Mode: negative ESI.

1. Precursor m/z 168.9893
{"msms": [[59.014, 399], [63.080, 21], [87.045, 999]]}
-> No confident formula. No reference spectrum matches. Retention 657 s. Collision energy 25.

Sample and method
Organism: Mus musculus
Instrument: Thermo Scientific Orbitrap Fusion
Preparation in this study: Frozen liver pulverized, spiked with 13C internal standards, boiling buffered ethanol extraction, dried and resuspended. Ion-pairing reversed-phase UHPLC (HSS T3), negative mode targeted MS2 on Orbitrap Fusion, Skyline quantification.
Run details: material: liver; time: 2 days; genotype: Slc25a13 and Gpd2 double knockout; treatment: 5% glycerol in drinking water; method: hexose and pentose phosphate analysis with 13C yeast extract standard
Study: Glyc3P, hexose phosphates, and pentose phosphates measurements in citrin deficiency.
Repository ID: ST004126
